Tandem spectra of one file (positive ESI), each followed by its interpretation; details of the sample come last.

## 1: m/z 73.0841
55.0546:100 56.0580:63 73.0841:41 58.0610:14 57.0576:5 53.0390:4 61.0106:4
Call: Composition C4H10N+; not identified further. What was isolated is the M+1 isotope of that ion. Retention time: 2.6 min.

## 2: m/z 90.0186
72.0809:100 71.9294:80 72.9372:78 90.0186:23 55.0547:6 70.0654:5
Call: Best ion formula, uncertain: C2H4NO3+. Some main peaks are unassigned, so the spectrum may be mixed. Retention time: 2.6 min.

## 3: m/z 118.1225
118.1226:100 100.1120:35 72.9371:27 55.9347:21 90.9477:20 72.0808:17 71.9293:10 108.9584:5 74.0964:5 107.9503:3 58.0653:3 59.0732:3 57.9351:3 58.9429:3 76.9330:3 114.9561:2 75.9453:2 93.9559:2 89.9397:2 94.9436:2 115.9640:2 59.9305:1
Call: Composition C6H16NO+; not identified further. Retention time: 2.5 min.

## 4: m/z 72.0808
55.0546:100[C4H7+ loss of NH3] 72.0808:71[precursor] 57.0576:33 56.0498:5[C3H6N+ loss of CH4] 53.0389:4
Call: Composition C4H10N+; not identified further. Retention time: 2.7 min.

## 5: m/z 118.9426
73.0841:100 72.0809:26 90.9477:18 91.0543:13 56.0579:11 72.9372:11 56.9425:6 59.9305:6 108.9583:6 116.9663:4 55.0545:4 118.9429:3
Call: Reads as inorganic or metal-containing ion. Retention time: 2.6 min.

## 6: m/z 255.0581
237.0477:100[C8H10N2NaO5+ loss of H2O] 192.0267:58[C7H7NNaO4+ loss of CH5NO2] 180.0266:43[C6H7NNaO4+ loss of C2H5NO2] 255.0584:34[precursor] 220.0212:20 134.0213:17[C5H5NNaO2+] 209.0533:17[C7H10N2NaO4+ loss of CH2O2] 126.0162:10[C3H5NNaO3+] 171.0131:6 219.0374:5 196.0368:5 176.0317:5[C7H7NNaO3+ loss of CH5NO3] 86.0964:3
Call: Best ion formula, uncertain: C8H12N2NaO6+. Class: Carboxylic acids and derivatives. Retention time: 2.5 min.

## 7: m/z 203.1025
100.0756:100[C5H10NO+] 126.0913:11[C7H12NO+ loss of CH3NO3] 116.0705:7[C5H10NO2+ loss of C3H5NO2] 185.1284:6 125.1073:6[C7H13N2+ loss of CH2O4] 186.1124:5 143.1178:4
Call: C8H15N2O4+; most likely C8H14N2O4 as [M+H]+. No structure assigned. Class: Carboxylic acids and derivatives. Retention time: 2.7 min.

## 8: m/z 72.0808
55.0546:100[C4H7+ loss of NH3] 72.0808:70[precursor] 57.0576:30 56.0498:5[C3H6N+ loss of CH4] 53.0390:4
Call: Composition C4H10N+; not identified further. Retention time: 2.6 min.

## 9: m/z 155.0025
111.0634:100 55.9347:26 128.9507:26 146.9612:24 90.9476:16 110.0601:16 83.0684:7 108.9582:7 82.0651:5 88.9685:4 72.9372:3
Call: Reads as inorganic or metal-containing ion. This scan alone may not settle the call. Retention time: 2.5 min.

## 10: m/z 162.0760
162.0761:100[precursor] 103.0389:67[C4H7O3+ loss of C2H5NO] 84.0444:30[C4H6NO+ loss of C2H6O3] 116.0705:28[C5H10NO2+ loss of CH2O2] 100.0756:23[C5H10NO+ loss of CH2O3] 130.0499:14[C5H8NO3+ loss of CH4O] 60.0810:8[C3H10N+] 103.0637:6 145.0495:4[C6H9O4+ loss of NH3] 144.0655:4[C6H10NO3+ loss of H2O] 102.0631:3 56.0498:3[C3H6N+]
Call: [M+H]+ of C6H11NO4; best candidate, uncertain: Glutamic acid gamma methyl ester, COC(=O)CCC(N)C(=O)O. Retention time: 2.6 min.
Ranked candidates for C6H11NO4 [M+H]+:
- 0.65 Glutamic acid gamma methyl ester, COC(=O)CCC(N)C(=O)O
- 0.03 methyl glutamate, COC(=O)C(N)CCC(=O)O
- 0.32 none of these

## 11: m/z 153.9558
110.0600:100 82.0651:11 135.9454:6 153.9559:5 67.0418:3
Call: Reads as inorganic or metal-containing ion. This scan alone may not settle the call. Retention time: 2.5 min.

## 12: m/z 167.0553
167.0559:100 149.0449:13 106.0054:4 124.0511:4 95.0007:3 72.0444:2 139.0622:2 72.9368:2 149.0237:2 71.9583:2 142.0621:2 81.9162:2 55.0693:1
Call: Reads as siloxane background ion. Retention time: 2.6 min.

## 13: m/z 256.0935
256.0939:100[precursor] 198.0889:26[C6H17NO4P+ loss of C2H2O2] 104.1069:25[C5H14NO+] 197.0208:20[C5H10O6P+ loss of C3H9N] 86.0963:20[C5H12N+] 184.0732:10[C5H15NO4P+ loss of C3H4O2] 110.0712:8 139.0154:6[C3H8O4P+] 156.0766:5 164.9946:5 210.0871:4 60.0810:3[C3H10N+] 238.0805:2 124.9995:1[C2H6O4P+] 125.0706:1 224.0679:1 192.0764:1 196.0714:1 215.9665:1 112.0226:1 136.9996:1 197.9559:1
Call: Best ion formula, uncertain: C8H19NO6P+. Retention time: 2.7 min.

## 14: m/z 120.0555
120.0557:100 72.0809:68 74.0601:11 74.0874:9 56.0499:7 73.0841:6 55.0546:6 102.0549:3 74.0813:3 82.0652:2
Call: Composition C6H6N3+; not identified further. This scan alone may not settle the call. Retention time: 2.6 min.

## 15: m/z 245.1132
209.0556:100 70.0652:97[C4H8N+] 191.0451:70 125.0346:59[C5H5N2O2+] 245.1136:59[precursor] 155.0451:54[C6H7N2O3+ loss of C4H10O2] 179.0451:32[C8H7N2O3+ loss of C2H10O2] 202.1187:29 167.0449:19[C7H7N2O3+ loss of C3H10O2] 163.0499:10[C8H7N2O2+ loss of C2H10O3] 166.0500:9[C8H8NO3+ loss of C2H9NO2] 100.0757:8[C5H10NO+] 139.0501:5[C6H7N2O2+] 100.0393:5[C4H6NO2+] 148.0391:4[C8H6NO2+ loss of C2H11NO3] 227.1030:4[C10H15N2O4+ loss of H2O] 120.0444:4[C7H6NO+] 148.0604:4[C5H10NO4+ loss of C5H7NO] 181.0604:4[C8H9N2O3+ loss of C2H8O2] 151.0503:4 84.0445:3 153.0657:3
Call: Composition C10H17N2O5+; not identified further. This scan alone may not settle the call. Retention time: 2.6 min.

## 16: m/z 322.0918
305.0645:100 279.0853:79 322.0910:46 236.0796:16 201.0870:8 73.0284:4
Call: Neutral losses: NH3 to 305.0645, HNCO to 279.0853. Retention time: 2.6 min.

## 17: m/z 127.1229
127.1230:100[precursor] 85.0760:73[C4H9N2+ loss of C3H6] 110.0713:32 84.0808:23[C5H10N+ loss of C2H5N] 68.0496:7[C4H6N+ loss of C3H9N] 82.0652:5[C5H8N+ loss of C2H7N] 81.0447:5 109.0285:5 99.0441:4 81.0336:4 71.0492:4 55.0546:3[C4H7+ loss of C3H8N2] 55.0181:3 53.0390:2
Call: [M+H]+ of C7H14N2, probably N,N'-Diisopropylcarbodiimide, CC(C)N=C=NC(C)C. Class: Organonitrogen compounds. Retention time: 2.6 min.
Ranked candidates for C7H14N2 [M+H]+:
- 0.72 N,N'-Diisopropylcarbodiimide, CC(C)N=C=NC(C)C
- 0.28 none of these

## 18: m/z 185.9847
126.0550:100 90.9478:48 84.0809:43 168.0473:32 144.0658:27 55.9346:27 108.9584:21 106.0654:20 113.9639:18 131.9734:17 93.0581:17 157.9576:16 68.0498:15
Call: Not annotated. Retention time: 2.6 min.

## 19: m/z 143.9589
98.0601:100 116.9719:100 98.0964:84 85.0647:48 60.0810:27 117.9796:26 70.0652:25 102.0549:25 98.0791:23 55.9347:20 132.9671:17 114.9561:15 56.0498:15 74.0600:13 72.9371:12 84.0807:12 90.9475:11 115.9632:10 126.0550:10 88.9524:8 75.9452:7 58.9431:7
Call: Reads as inorganic or metal-containing ion. This scan alone may not settle the call. Retention time: 2.5 min.

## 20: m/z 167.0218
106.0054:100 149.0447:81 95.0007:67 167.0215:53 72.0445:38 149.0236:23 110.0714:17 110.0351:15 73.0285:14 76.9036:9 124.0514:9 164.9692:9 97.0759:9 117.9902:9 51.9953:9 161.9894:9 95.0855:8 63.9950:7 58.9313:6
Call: Small ions: 73.0285 C3H5O2+, 72.0445 C3H6NO+. Retention time: 2.5 min.

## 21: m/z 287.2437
171.1491:100[C9H19N2O+ from *CCCCNCCCNC(C)=O] 100.0756:44[C5H10NO+ from *CCCNC(C)=O] 287.2439:30[precursor] 269.2335:6[C14H29N4O+ loss of H2O]
Call: [M+H]+ of C14H30N4O2, probably N1,N12-Diacetylspermine, CC(=O)NCCCNCCCCNCCCNC(C)=O. Retention time: 2.5 min.
Ranked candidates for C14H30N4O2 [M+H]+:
- 0.72 N1,N12-Diacetylspermine, CC(=O)NCCCNCCCCNCCCNC(C)=O
- 0.28 none of these

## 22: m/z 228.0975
156.0767:100[C6H10N3O2+ loss of C3H4O2] 182.0924:81[C8H12N3O2+ loss of CH2O2] 110.0712:78[C5H8N3+] 228.0977:77[precursor] 210.0872:10[C9H12N3O3+ loss of H2O]
Call: [M+H]+ of C9H13N3O4; probably 2-(1-carboxyethylamino)-3-(1H-imidazol-5-yl)propanoic acid, CC(NC(Cc1cnc[nH]1)C(=O)O)C(=O)O or a near isomer. Retention time: 2.5 min.

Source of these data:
Organism or sample type: Homo sapiens
Material: cord serum
Method: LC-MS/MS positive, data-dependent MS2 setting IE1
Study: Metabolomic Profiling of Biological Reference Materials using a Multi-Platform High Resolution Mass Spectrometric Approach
